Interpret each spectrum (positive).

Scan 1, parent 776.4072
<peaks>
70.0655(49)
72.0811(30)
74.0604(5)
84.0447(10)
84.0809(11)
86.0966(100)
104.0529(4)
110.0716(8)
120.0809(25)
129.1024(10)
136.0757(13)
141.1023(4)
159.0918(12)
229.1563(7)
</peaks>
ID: Low-mass fragments fit 159.0918 C10H11N2+, 86.0966 C5H12N+, 84.0809 C5H10N+, 84.0447 C4H6NO+, 72.0811 C4H10N+, 70.0655 C4H8N+. No confident formula. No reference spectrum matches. Retention 3.5 min.

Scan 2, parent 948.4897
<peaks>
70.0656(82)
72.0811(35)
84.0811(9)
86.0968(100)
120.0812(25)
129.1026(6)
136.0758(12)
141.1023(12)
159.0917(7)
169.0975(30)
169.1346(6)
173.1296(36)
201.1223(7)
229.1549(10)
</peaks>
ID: Low-mass fragments fit 169.1346 C9H17N2O+, 169.0975 C8H13N2O2+, 159.0917 C10H11N2+, 86.0968 C5H12N+, 84.0811 C5H10N+, 72.0811 C4H10N+, 70.0656 C4H8N+. No confident formula. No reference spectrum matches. Retention 3.6 min.

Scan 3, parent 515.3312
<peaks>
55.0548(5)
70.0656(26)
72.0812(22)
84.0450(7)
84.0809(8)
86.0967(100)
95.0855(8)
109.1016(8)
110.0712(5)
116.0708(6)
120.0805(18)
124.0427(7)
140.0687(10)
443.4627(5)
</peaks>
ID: Low-mass fragments fit 116.0708 C5H10NO2+, 109.1016 C8H13+, 95.0855 C7H11+, 86.0967 C5H12N+, 84.0809 C5H10N+, 84.0450 C4H6NO+, 72.0812 C4H10N+, 70.0656 C4H8N+. No confident formula. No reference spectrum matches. Retention 3.7 min.

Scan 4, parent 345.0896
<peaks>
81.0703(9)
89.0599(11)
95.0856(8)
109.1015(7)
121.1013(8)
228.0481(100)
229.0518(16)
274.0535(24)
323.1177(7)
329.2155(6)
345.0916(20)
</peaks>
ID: Ion formula probably C17H17N2O4S+. This scan alone may not settle the call. Retention 3.8 min.
Assigned peaks: 345.0916 precursor | 274.0535 C14H12NO3S+ (C3H5NO lost) | 228.0481 C13H10NOS+ | 121.1013 C9H13+ | 95.0856 C7H11+ | 81.0703 C6H9+

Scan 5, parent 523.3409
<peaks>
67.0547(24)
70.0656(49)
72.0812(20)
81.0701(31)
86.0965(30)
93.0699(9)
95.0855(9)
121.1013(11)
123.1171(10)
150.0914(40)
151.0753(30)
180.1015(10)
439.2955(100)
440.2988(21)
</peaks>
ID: Ion formula probably C28H47N2O7+. Retention 3.8 min.
Assigned peaks: 439.2955 C27H39N2O3+ (CH8O4 lost) | 180.1015 C10H14NO2+ | 151.0753 C9H11O2+ | 150.0914 C9H12NO+ | 123.1171 C9H15+ | 121.1013 C9H13+ | 95.0855 C7H11+ | 93.0699 C7H9+ | 86.0965 C5H12N+ | 81.0701 C6H9+ | 72.0812 C4H10N+ | 70.0656 C4H8N+ | 67.0547 C5H7+

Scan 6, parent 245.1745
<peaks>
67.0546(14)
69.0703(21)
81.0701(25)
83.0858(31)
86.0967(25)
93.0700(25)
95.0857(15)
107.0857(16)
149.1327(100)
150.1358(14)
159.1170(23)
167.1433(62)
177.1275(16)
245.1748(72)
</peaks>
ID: Low-mass fragments fit 95.0857 C7H11+, 86.0967 C5H12N+, 83.0858 C6H11+, 81.0701 C6H9+, 69.0703 C5H9+, 67.0546 C5H7+. No confident formula. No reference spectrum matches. Retention 4.8 min.

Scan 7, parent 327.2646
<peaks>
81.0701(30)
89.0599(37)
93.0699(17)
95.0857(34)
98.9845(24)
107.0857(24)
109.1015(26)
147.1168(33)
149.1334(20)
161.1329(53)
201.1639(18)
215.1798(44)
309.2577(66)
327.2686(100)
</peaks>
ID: Low-mass fragments fit 161.1329 C12H17+, 149.1334 C11H17+, 147.1168 C11H15+, 109.1015 C8H13+, 107.0857 C8H11+, 95.0857 C7H11+, 93.0699 C7H9+, 89.0599 C4H9O2+, 81.0701 C6H9+. No confident formula. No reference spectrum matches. Retention 4.8 min.

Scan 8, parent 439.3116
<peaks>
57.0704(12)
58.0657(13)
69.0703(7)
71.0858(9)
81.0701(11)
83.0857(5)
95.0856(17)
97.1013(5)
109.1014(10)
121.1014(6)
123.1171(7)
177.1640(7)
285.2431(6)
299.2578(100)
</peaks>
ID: Low-mass fragments fit 123.1171 C9H15+, 121.1014 C9H13+, 109.1014 C8H13+, 97.1013 C7H13+, 95.0856 C7H11+, 83.0857 C6H11+, 81.0701 C6H9+, 71.0858 C5H11+, 69.0703 C5H9+, 58.0657 C3H8N+, 57.0704 C4H9+. No confident formula. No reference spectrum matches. Retention 4.9 min.

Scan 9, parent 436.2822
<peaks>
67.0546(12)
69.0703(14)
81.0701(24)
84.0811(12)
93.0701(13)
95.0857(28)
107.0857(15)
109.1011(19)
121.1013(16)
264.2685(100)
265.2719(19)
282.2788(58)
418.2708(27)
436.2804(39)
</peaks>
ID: Tentatively the lipid LPE O-16:2 (C21H42NO6P, [M+H]+). Retention 5.0 min.
Assigned peaks: 436.2804 precursor | 418.2708 C21H41NO5P+ (H2O lost) | 282.2788 C18H36NO+ | 264.2685 C18H34N+ | 121.1013 C9H13+ | 109.1011 C8H13+ | 107.0857 C8H11+ | 95.0857 C7H11+ | 93.0701 C7H9+ | 84.0811 C5H10N+ | 81.0701 C6H9+ | 69.0703 C5H9+ | 67.0546 C5H7+

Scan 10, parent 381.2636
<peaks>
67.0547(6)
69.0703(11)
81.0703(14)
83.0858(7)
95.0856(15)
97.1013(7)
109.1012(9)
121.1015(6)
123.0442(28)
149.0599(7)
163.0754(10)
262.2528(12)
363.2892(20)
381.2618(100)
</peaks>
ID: Ion formula probably C20H38NaO5+. This ion alone may not settle the call. Retention 5.1 min.
Assigned peaks: 381.2618 precursor | 163.0754 C10H11O2+ | 149.0599 C9H9O2+ | 123.0442 C7H7O2+ | 121.1015 C9H13+ | 109.1012 C8H13+ | 97.1013 C7H13+ | 95.0856 C7H11+ | 83.0858 C6H11+ | 81.0703 C6H9+ | 69.0703 C5H9+ | 67.0547 C5H7+

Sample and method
Species: Mus musculus
Mass spectrometer: Q Exactive
Strain: C57BL/6N
Material: feces
Method: C18 UHPLC, Q Exactive, positive mode
Data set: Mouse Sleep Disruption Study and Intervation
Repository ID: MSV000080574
